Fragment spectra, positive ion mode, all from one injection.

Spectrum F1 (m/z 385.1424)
86.0984 9
116.0703 24 C5H10NO2+
120.0798 7
124.0759 12 C7H10NO+
126.0582 8
145.1052 7 C8H17S+
147.1145 7
155.1179 6 C8H15N2O+
180.1020 97 C10H14NO2+
201.1277 6 C14H17O+
213.1248 7 C10H17N2O3+
229.1566 14 C11H21N2O3+
245.1259 10
259.1259 6 C15H19N2S+
260.1252 16
261.1329 9
273.1287 9 C12H21N2O3S+
303.1708 100 C17H23N2O3+ loss of H2O3S
304.1773 20
348.2151 6
383.1677 10
383.2007 8
Interpretation: Ion formula probably C17H25N2O6S+. A better scan would help confirm this. tR 3.4 min.

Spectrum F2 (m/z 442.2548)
86.0980 24
116.0714 60 C5H10NO2+
117.0752 4
182.1167 6
183.1501 8 C10H19N2O+
200.1283 61 C10H18NO3+
201.1283 4 C14H17O+
211.1436 13
215.1392 54 C10H19N2O3+
216.1420 7
228.1235 80 C11H18NO4+
229.1294 7
229.1562 6 C11H21N2O3+
324.2288 6 C17H30N3O3+
325.2307 4
326.2073 4
327.1915 100 C16H27N2O5+
328.1939 12
439.2938 6
440.1784 4
440.2942 7
442.2518 17 precursor
Interpretation: Tentatively COC(=O)CCC(=O)NC(CC(C)C)C(=O)NC(C(=O)N1CCCC1C(=O)O)C(C)C or a related isomer (C21H35N3O7, [M+H]+). Class: Carboxylic acids and derivatives. tR 3.4 min.
Candidates for C21H35N3O7 [M+H]+, with the chance of each: 0.11 COC(=O)CCC(=O)NC(CC(C)C)C(=O)NC(C(=O)N1CCCC1C(=O)O)C(C)C; 0.03 CC(C)CC(NC(=O)CCCC(=O)O)C(=O)NC(C(=O)N1CCCC1C(=O)O)C(C)C (in silico); 0.86 something else

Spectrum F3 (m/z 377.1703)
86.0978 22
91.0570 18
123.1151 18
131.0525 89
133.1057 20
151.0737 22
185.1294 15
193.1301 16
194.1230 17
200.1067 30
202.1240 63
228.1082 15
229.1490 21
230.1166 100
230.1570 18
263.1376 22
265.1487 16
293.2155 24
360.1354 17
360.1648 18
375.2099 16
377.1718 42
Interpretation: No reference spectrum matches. Formula: undetermined. tR 3.5 min.

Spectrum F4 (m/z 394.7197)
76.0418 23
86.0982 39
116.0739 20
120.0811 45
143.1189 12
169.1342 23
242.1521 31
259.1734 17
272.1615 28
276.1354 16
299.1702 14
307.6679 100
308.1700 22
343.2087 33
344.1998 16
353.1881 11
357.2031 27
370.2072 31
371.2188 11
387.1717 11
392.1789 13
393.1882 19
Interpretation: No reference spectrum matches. Formula: undetermined. Small ions: 169.1342 C9H17N2O+, 143.1189 C7H15N2O+, 120.0811 C8H10N+. tR 3.5 min.

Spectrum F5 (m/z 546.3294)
86.0973 9 C5H12N+
116.0731 6
120.0803 8 C8H10N+
127.0860 4
129.1024 8 C6H13N2O+
155.0816 4
159.0909 10
173.1288 4
191.1165 13
201.1207 5
203.0943 4
215.1442 3
217.1133 4
219.1124 8
229.1543 100
230.1564 12
318.1837 4
328.2250 10 C16H30N3O4+
543.2864 4
543.3294 4
543.7910 5
544.3138 14
Interpretation: C28H44N5O6+; most likely C28H43N5O6 as [M+H]+. No structure assigned. Class: Polypeptides. tR 3.5 min.

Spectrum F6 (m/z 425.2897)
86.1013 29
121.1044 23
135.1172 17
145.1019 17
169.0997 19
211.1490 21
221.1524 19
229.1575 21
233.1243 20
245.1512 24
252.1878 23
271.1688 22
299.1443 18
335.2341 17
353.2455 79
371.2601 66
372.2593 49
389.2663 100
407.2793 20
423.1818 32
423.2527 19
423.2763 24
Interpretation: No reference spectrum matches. Formula: undetermined. Losses from the precursor: H2O to 407.2793, 3 H2O to 371.2601. Small ions: 145.1019 C11H13+, 135.1172 C10H15+. tR 3.5 min.

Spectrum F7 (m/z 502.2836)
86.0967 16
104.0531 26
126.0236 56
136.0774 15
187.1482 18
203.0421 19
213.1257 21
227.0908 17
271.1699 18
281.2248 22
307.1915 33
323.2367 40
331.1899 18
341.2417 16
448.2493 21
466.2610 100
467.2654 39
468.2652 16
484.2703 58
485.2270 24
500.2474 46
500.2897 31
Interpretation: Ion formula probably C25H44NO7S+. tR 3.6 min.

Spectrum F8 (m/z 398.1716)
130.0657 7 C9H8N+
158.0616 6
209.1091 6 C14H13N2+
213.1237 17 C10H17N2O3+
227.1185 98 C14H15N2O+
228.1227 15
255.1137 53 C15H15N2O2+
256.1163 8
283.1082 37 C16H15N2O3+
284.1107 6
398.1719 100 precursor
Interpretation: C21H24N3O5+; most likely C21H23N3O5 as [M+H]+. No structure assigned. tR 3.6 min.
Candidates for C21H23N3O5 [M+H]+, with the chance of each: 0.21 O=C(Cc1c[nH]c2ccccc12)C(=O)N1CCCC1C(=O)N1CCCC1C(=O)O (in silico); 0.79 something else

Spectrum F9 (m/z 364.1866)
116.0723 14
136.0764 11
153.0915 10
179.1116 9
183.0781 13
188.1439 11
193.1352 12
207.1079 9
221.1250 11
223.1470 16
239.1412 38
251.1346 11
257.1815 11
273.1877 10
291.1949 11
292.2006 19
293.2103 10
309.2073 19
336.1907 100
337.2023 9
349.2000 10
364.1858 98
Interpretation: Composition C18H26N3O5+; not identified further. A better scan would help confirm this. tR 3.6 min.

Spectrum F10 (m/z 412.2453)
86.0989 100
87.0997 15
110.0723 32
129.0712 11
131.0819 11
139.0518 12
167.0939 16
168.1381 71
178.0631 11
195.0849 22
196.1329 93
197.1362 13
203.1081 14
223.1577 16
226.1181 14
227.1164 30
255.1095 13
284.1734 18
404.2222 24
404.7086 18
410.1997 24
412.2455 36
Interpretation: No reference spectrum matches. Formula: undetermined. Small ions: 131.0819 C5H11N2O2+, 129.0712 C10H9+. tR 3.6 min.

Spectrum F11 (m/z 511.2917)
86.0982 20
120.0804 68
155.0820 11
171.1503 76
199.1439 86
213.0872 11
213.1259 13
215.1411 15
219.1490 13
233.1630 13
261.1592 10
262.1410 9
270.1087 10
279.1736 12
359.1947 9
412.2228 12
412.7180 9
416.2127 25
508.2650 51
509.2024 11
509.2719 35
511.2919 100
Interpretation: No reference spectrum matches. Formula: undetermined. Small ions: 171.1503 C9H19N2O+, 155.0820 C7H11N2O2+, 120.0804 C8H10N+. tR 3.6 min.

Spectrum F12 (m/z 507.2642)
86.0992 23
104.0551 12
120.0807 56 C8H10N+
129.1008 16
132.1069 12
136.0792 12 C5H14NOS+
153.1013 17
171.1507 23 C9H19N2O+
199.1484 13 C15H19+
201.1049 46
229.0992 23 C13H13N2O2+
229.1554 13 C11H21N2O3+
245.1051 9 C12H13N4O2+
277.1298 12 C13H17N4O3+
279.1699 20 C15H23N2O3+
346.2175 10
486.2107 10
504.2491 10
504.2725 11
505.2285 13
505.2863 21
507.2654 100 precursor
Interpretation: Ion formula probably C25H39N4O5S+. tR 3.6 min.

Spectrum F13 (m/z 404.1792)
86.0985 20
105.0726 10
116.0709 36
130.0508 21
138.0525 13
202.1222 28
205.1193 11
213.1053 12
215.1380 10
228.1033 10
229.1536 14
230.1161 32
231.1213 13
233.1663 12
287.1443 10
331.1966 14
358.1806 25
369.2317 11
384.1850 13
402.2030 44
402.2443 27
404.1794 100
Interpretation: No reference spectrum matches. Formula: undetermined. Small ions: 130.0508 C5H8NO3+, 116.0709 C5H10NO2+. tR 3.6 min.

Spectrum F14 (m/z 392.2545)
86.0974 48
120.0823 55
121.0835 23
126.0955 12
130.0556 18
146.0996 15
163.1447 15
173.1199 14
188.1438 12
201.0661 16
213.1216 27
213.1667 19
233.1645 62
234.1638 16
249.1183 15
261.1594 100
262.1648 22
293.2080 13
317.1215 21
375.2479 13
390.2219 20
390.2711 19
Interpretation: Composition C21H34N3O4+; not identified further. tR 3.6 min.

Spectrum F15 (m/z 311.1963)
168.1386 44 C10H18NO+
169.1440 6
196.1332 100 C11H18NO2+
197.1373 12
311.1986 9 precursor
Interpretation: C16H27N2O4+; most likely C16H26N2O4 as [M+H]+. No structure assigned. A better scan would help confirm this. tR 3.6 min.

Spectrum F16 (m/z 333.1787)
86.0975 2 C5H12N+
120.0788 3 C6H11NNa+
127.0604 2
129.0683 3
142.1399 3
159.0921 2 C10H11N2+
170.1026 4
187.0361 2
215.2359 2
216.1049 17
217.0762 2
217.1019 2
218.1165 4 C11H17NNaO2+
233.1395 4
236.1278 23
237.1326 4
287.1617 2
297.1716 2
313.2244 2
314.1933 2
331.1984 2
333.1778 100 precursor
Interpretation: C16H26N2NaO4+; most likely C16H26N2O4 as [M+Na]+. No structure assigned. tR 3.6 min.

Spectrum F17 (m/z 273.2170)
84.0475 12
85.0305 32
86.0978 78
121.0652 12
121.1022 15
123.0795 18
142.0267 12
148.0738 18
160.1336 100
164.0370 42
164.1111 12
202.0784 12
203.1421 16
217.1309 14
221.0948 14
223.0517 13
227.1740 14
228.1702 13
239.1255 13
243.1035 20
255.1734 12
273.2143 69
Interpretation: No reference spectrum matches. Formula: undetermined. tR 3.7 min.

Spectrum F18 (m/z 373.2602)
86.0972 7 C5H12N+
100.0755 2 C5H10NO+
144.0819 31 C10H10N+
145.0844 3
151.1122 2 C10H15O+
161.1065 6
162.1115 3
187.1107 1
213.1619 6
217.1190 3
228.1022 1 C14H14NO2+
243.1213 1
274.1913 17 C16H24N3O+ loss of C5H9NO
275.1917 3
339.1806 1
351.1424 1
356.2327 4 C21H30N3O2+ loss of NH3
357.1687 2
371.0854 1
371.2000 2
371.2413 4
373.2600 100 precursor
Interpretation: C21H33N4O2+; most likely C21H32N4O2 as [M+H]+. No structure assigned. Class: Carboxylic acids and derivatives. tR 3.7 min.

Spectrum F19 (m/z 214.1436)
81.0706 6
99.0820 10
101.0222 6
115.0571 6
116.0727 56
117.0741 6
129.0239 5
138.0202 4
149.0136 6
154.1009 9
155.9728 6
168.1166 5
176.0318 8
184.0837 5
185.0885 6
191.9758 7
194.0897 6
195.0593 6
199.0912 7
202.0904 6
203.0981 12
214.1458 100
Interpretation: Ion formula probably C11H20NO3+. tR 3.7 min.

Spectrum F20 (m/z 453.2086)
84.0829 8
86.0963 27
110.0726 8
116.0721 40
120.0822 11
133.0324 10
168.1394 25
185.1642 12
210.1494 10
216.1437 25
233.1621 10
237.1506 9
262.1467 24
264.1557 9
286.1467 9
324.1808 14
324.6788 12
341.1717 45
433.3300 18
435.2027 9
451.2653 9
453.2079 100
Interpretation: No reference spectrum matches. Formula: undetermined. Small ions: 168.1394 C10H18NO+, 86.0963 C5H12N+. tR 3.7 min.

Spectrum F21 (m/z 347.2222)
139.0772 7
145.1047 7
147.1185 19
157.0928 8
159.1199 10
161.1342 12
163.1121 7 C11H15O+
165.1217 7
183.1183 7 C14H15+
233.1117 7
253.1954 44 C19H25+ loss of C2H6O4
254.2020 38
255.2041 8
265.1982 10
271.2069 24 C19H27O+ loss of C2H4O3
283.2012 10
311.2032 8 C21H27O2+ loss of 2 H2O
328.1211 10
329.2122 100 C21H29O3+ loss of H2O
330.2121 28
345.1818 10
347.2225 66 precursor
Interpretation: C21H31O4+; most likely C21H30O4 as [M+H]+. No structure assigned. A better scan would help confirm this. tR 3.7 min.
Candidates, with the chance of each: 0.09 Tetrahydrocortisone, CC12CCC(O)CC1CCC1C2C(=O)CC2(C)C1CCC2(O)C(=O)CO as [M+H-H2O]+; 0.07 Cannabitriol, CCCCCc1cc(O)c2c(c1)OC(C)(C)C1=C2C(O)C(C)(O)CC1 as [M+H]+; 0.04 17alpha-hydroxy-5alpha-pregnan-3,11,20-trione, CC(=O)C1(O)CCC2C3CCC4CC(=O)CCC4(C)C3C(=O)CC21C as [M+H]+; 0.80 something else

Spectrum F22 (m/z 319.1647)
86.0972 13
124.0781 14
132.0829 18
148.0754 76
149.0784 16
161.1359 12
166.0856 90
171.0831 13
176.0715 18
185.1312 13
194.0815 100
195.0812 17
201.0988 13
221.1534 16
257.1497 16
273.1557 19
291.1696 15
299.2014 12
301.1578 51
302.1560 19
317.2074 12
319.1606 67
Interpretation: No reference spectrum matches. Formula: undetermined. Losses from the precursor: CO to 291.1696. Small ions: 86.0972 C5H12N+. tR 3.8 min.

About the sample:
Organism or sample type: Mus musculus
Mass spectrometer: maXis
Preparation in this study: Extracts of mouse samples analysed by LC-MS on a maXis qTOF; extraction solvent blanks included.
Genotype: wild type
Model: MUP-uPA
Dataset: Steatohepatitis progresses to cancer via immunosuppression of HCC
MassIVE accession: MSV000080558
